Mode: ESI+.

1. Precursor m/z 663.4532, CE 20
327.078 | 12
383.143 | 58 C22H24O4P+
439.111 | 10
439.204 | 83 C26H32O4P+
440.199 | 15
440.222 | 12
441.220 | 17 C26H34O4P+
495.249 | 54
495.269 | 100 C30H40O4P+
496.264 | 48
551.314 | 34
551.334 | 62 C34H48O4P+
552.329 | 55
553.341 | 6 C34H50O4P+
607.396 | 63 C38H56O4P+ loss of C4H8
608.383 | 33
609.414 | 7
663.451 | 34 C42H64O4P+ (precursor)
Result: [M+H]+ of C42H63O4P, probably Tris(2,4-di-tert-butylphenyl)phosphate, CC(C)(C)c1ccc(OP(=O)(Oc2ccc(C(C)(C)C)cc2C(C)(C)C)Oc2ccc(C(C)(C)C)cc2C(C)(C)C)c(C(C)(C)C)c1. Class: Organic phosphoric acids and derivatives. Confidence 0.81. RT 301 s.
Candidates for C42H63O4P [M+H]+, with the chance of each: Tris(2,4-di-tert-butylphenyl)phosphate, CC(C)(C)c1ccc(OP(=O)(Oc2ccc(C(C)(C)C)cc2C(C)(C)C)Oc2ccc(C(C)(C)C)cc2C(C)(C)C)c(C(C)(C)C)c1, p=0.81; none of these, p=0.19

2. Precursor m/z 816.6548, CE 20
185.072 | 6
262.249 | 26
262.258 | 9
280.263 | 25 C18H34NO+
281.261 | 5
298.272 | 8 C18H36NO2+
411.344 | 6 C25H47O4+
618.589 | 15
619.592 | 6
636.593 | 68 C40H78NO4+
637.594 | 29
637.637 | 7
638.604 | 5 C40H80NO4+
654.604 | 100 C40H80NO5+
655.608 | 40
656.607 | 13
659.771 | 6
Result: Tentatively the lipid HexCer 40:1;O4 (C46H89NO10, [M+H]+). Confidence 0.64. RT 291 s.

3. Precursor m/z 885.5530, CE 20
547.234 | 74 C33H31N4O4+
548.235 | 33
579.260 | 10 C34H35N4O5+
606.250 | 14
607.208 | 5
607.257 | 100 C35H35N4O6+
608.256 | 38
857.546 | 4
857.576 | 4
858.568 | 5
885.551 | 72 C55H73N4O6+ (precursor)
Result: Ion C55H73N4O6+, likely [M+H]+ of C55H72N4O6; structure open. Class: Tetrapyrroles and derivatives. Confidence 0.89. RT 308 s.
Candidates for C55H72N4O6 [M+H]+, with the chance of each: C=CC1=C(C)C2=NC1=CC1=NC(=C(CC)C1=CO)C=c1[nH]c3c(c1C)C(=O)C(C(=O)OC)C=3C1=NC(=C2)C(C)C1CCC(=O)OCC=C(C)CCCC(C)CCCC(C)CCCC(C)C, p=0.30; C=CC1=C(C)C2=NC1=CC1=NC(=CC3=NC4=C(C5=NC(=C2)C(C)C5CCC(=O)OCC=C(C)CCCC(C)CCCC(C)CCCC(C)C)C(O)(C(=O)OC)C(=O)C4=C3C)C(CC)=C1C, p=0.07; C=CC1=C2C=C3N=C(C=c4[nH]c5c(c4C)C(=O)C(C(=O)OC)C=5C4=NC(=CC(=N2)C1=CO)C(C)C4CCC(=O)OCC=C(C)CCCC(C)CCCC(C)CCCC(C)C)C(CC)=C3C, p=0.04; none of these, p=0.59

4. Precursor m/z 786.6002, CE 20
184.073 | 100 C5H15NO4P+
185.076 | 6
786.594 | 25 C44H85NO8P+ (precursor)
Result: Ion formula probably C44H85NO8P+. Class: Glycerophospholipids. Confidence 0.89. RT 289 s.

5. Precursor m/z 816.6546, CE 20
262.253 | 20 C18H32N+
263.242 | 7
280.263 | 19 C18H34NO+
298.266 | 10
356.353 | 6 C22H46NO2+
618.580 | 19 C40H76NO3+
636.594 | 91 C40H78NO4+
637.594 | 39
638.590 | 14 C43H76NO2+
654.602 | 100 C40H80NO5+
655.603 | 39
656.610 | 11
Result: Tentatively the lipid HexCer 40:1;O4 (C46H89NO10, [M+H]+). Confidence 0.66. RT 288 s.

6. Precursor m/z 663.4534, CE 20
147.115 | 5 C11H15+
327.089 | 15
383.137 | 25 C22H24O4P+
439.204 | 28 C26H32O4P+
495.266 | 100 C30H40O4P+
496.236 | 7
496.268 | 20
497.199 | 14
532.250 | 13
551.321 | 54
552.327 | 20
607.388 | 33 C38H56O4P+ loss of C4H8
607.418 | 7
608.384 | 18
608.413 | 5
Result: [M+H]+ of C42H63O4P, probably Tris(2,4-di-tert-butylphenyl)phosphate, CC(C)(C)c1ccc(OP(=O)(Oc2ccc(C(C)(C)C)cc2C(C)(C)C)Oc2ccc(C(C)(C)C)cc2C(C)(C)C)c(C(C)(C)C)c1. Confidence 0.80. RT 306 s.
Candidates for C42H63O4P [M+H]+, with the chance of each: Tris(2,4-di-tert-butylphenyl)phosphate, CC(C)(C)c1ccc(OP(=O)(Oc2ccc(C(C)(C)C)cc2C(C)(C)C)Oc2ccc(C(C)(C)C)cc2C(C)(C)C)c(C(C)(C)C)c1, p=0.80; none of these, p=0.20

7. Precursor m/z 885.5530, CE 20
547.232 | 99 C33H31N4O4+
548.237 | 36
549.236 | 7
579.248 | 6 C35H35N2O6+
579.276 | 7 C37H39O6+
606.245 | 17
607.254 | 100 C35H35N4O6+
608.258 | 51
609.259 | 5
857.530 | 7
858.574 | 7
885.552 | 100 C55H73N4O6+ (precursor)
Result: Ion C55H73N4O6+, likely [M+H]+ of C55H72N4O6; structure open. Class: Tetrapyrroles and derivatives. Confidence 0.88. RT 308 s.
Candidates for C55H72N4O6 [M+H]+, with the chance of each: C=CC1=C(C)C2=NC1=CC1=NC(=C(CC)C1=CO)C=c1[nH]c3c(c1C)C(=O)C(C(=O)OC)C=3C1=NC(=C2)C(C)C1CCC(=O)OCC=C(C)CCCC(C)CCCC(C)CCCC(C)C, p=0.30; C=CC1=C(C)C2=NC1=CC1=NC(=CC3=NC4=C(C5=NC(=C2)C(C)C5CCC(=O)OCC=C(C)CCCC(C)CCCC(C)CCCC(C)C)C(O)(C(=O)OC)C(=O)C4=C3C)C(CC)=C1C, p=0.07; C=CC1=C2C=C3N=C(C=c4[nH]c5c(c4C)C(=O)C(C(=O)OC)C=5C4=NC(=CC(=N2)C1=CO)C(C)C4CCC(=O)OCC=C(C)CCCC(C)CCCC(C)CCCC(C)C)C(CC)=C3C, p=0.04; none of these, p=0.59

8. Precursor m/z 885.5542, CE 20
547.235 | 97 C33H31N4O4+
548.239 | 32
549.254 | 5 C33H33N4O4+
579.256 | 7 C34H35N4O5+
580.263 | 5
606.247 | 14
607.256 | 86 C35H35N4O6+
608.260 | 33
609.270 | 5 C35H37N4O6+
857.571 | 10
885.548 | 100 C55H73N4O6+ (precursor)
Result: Ion C55H73N4O6+, likely [M+H]+ of C55H72N4O6; structure open. Class: Tetrapyrroles and derivatives. Confidence 0.89. RT 307 s.
Candidates for C55H72N4O6 [M+H]+, with the chance of each: C=CC1=C(C)C2=NC1=CC1=NC(=C(CC)C1=CO)C=c1[nH]c3c(c1C)C(=O)C(C(=O)OC)C=3C1=NC(=C2)C(C)C1CCC(=O)OCC=C(C)CCCC(C)CCCC(C)CCCC(C)C, p=0.30; C=CC1=C(C)C2=NC1=CC1=NC(=CC3=NC4=C(C5=NC(=C2)C(C)C5CCC(=O)OCC=C(C)CCCC(C)CCCC(C)CCCC(C)C)C(O)(C(=O)OC)C(=O)C4=C3C)C(CC)=C1C, p=0.07; C=CC1=C2C=C3N=C(C=c4[nH]c5c(c4C)C(=O)C(C(=O)OC)C=5C4=NC(=CC(=N2)C1=CO)C(C)C4CCC(=O)OCC=C(C)CCCC(C)CCCC(C)CCCC(C)C)C(CC)=C3C, p=0.04; none of these, p=0.59

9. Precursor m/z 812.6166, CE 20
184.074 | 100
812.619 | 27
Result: Ion C46H87NO8P+, likely [M+H]+ of C46H86NO8P; structure open. Class: Glycerophospholipids. Confidence 0.81. RT 291 s.

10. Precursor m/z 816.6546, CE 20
262.251 | 17 C18H32N+
263.241 | 8
280.263 | 20 C18H34NO+
281.279 | 6
298.268 | 8
299.281 | 4
618.591 | 9 C44H76N+
636.594 | 88 C40H78NO4+
637.594 | 39
638.597 | 6
638.625 | 5 C44H80NO+
654.598 | 100 C40H80NO5+
655.603 | 44
656.604 | 10
Result: Tentatively the lipid HexCer 40:1;O4 (C46H89NO10, [M+H]+). Confidence 0.66. RT 289 s.

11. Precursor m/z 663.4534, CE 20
327.047 | 7
327.065 | 8
328.067 | 4
383.139 | 51 C22H24O4P+
411.310 | 5
411.685 | 13
439.191 | 23
439.214 | 15
440.208 | 26
495.264 | 100 C30H40O4P+
496.268 | 50
551.314 | 18
551.335 | 32 C34H48O4P+
552.323 | 14
552.347 | 8
607.398 | 46
608.386 | 14
611.126 | 5
Result: [M+H]+ of C42H63O4P; best candidate, uncertain: Tris(2,4-di-tert-butylphenyl)phosphate, CC(C)(C)c1ccc(OP(=O)(Oc2ccc(C(C)(C)C)cc2C(C)(C)C)Oc2ccc(C(C)(C)C)cc2C(C)(C)C)c(C(C)(C)C)c1. A better scan would help confirm this. Confidence 0.67. RT 305 s.
Candidates for C42H63O4P [M+H]+, with the chance of each: Tris(2,4-di-tert-butylphenyl)phosphate, CC(C)(C)c1ccc(OP(=O)(Oc2ccc(C(C)(C)C)cc2C(C)(C)C)Oc2ccc(C(C)(C)C)cc2C(C)(C)C)c(C(C)(C)C)c1, p=0.67; tris(2,6-ditert-butylphenyl) phosphate, CC(C)(C)c1cccc(C(C)(C)C)c1OP(=O)(Oc1c(C(C)(C)C)cccc1C(C)(C)C)Oc1c(C(C)(C)C)cccc1C(C)(C)C, p=0.04; none of these, p=0.29

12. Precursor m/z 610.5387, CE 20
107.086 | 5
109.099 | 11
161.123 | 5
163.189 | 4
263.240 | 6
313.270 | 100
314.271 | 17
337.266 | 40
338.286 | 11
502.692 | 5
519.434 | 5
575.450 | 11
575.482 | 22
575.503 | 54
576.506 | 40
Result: Composition C37H72NO5+; not identified further. A better scan would help confirm this. Some main peaks are unassigned, so the spectrum may be mixed. RT 306 s.

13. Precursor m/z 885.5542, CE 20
534.187 | 6 C33H28NO6+
547.232 | 89 C33H31N4O4+
547.258 | 23
548.242 | 31 C35H34NO5+
575.239 | 7 C37H35O6+
579.253 | 21 C35H35N2O6+
606.234 | 5
606.257 | 9 C36H36N3O6+
607.257 | 100 C35H35N4O6+
608.211 | 6
608.261 | 42
857.541 | 9
885.547 | 84 C55H73N4O6+ (precursor)
Result: Ion C55H73N4O6+, likely [M+H]+ of C55H72N4O6; structure open. Class: Tetrapyrroles and derivatives. Confidence 0.86. RT 307 s.
Candidates for C55H72N4O6 [M+H]+, with the chance of each: C=CC1=C(C)C2=NC1=CC1=NC(=C(CC)C1=CO)C=c1[nH]c3c(c1C)C(=O)C(C(=O)OC)C=3C1=NC(=C2)C(C)C1CCC(=O)OCC=C(C)CCCC(C)CCCC(C)CCCC(C)C, p=0.30; C=CC1=C(C)C2=NC1=CC1=NC(=CC3=NC4=C(C5=NC(=C2)C(C)C5CCC(=O)OCC=C(C)CCCC(C)CCCC(C)CCCC(C)C)C(O)(C(=O)OC)C(=O)C4=C3C)C(CC)=C1C, p=0.07; C=CC1=C2C=C3N=C(C=c4[nH]c5c(c4C)C(=O)C(C(=O)OC)C=5C4=NC(=CC(=N2)C1=CO)C(C)C4CCC(=O)OCC=C(C)CCCC(C)CCCC(C)CCCC(C)C)C(CC)=C3C, p=0.04; none of these, p=0.59

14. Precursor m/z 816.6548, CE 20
164.111 | 14
184.069 | 11
186.080 | 8
262.251 | 25 C18H32N+
263.243 | 10
280.262 | 48 C18H34NO+
356.341 | 11
357.354 | 8 C26H45+
398.361 | 9 C24H48NO3+
618.581 | 14 C40H76NO3+
636.579 | 42
636.609 | 58 C44H78NO+
637.597 | 43 C44H77O2+
638.587 | 13 C43H76NO2+
654.605 | 100 C40H80NO5+
655.581 | 16 C40H79O6+
655.611 | 27
656.614 | 14 C40H82NO5+
Result: Ion formula probably C46H90NO10+. Confidence 0.65. RT 292 s.

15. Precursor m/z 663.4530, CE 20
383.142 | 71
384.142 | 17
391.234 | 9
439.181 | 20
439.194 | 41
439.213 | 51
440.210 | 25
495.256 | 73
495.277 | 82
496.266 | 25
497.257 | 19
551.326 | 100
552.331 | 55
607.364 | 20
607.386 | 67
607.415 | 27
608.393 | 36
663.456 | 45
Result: [M+H]+ of C42H63O4P, probably Tris(2,4-di-tert-butylphenyl)phosphate, CC(C)(C)c1ccc(OP(=O)(Oc2ccc(C(C)(C)C)cc2C(C)(C)C)Oc2ccc(C(C)(C)C)cc2C(C)(C)C)c(C(C)(C)C)c1. RT 304 s.

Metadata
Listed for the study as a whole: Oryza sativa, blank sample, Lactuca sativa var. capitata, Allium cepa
MS platform: Waters Xevo G2 Q-Tof
Run details: cultivar: Diner; growth med: soil (promix and vermiculite); organism: Cucurbita pepo var. melopepo; tissue: leaf, stem
Dataset: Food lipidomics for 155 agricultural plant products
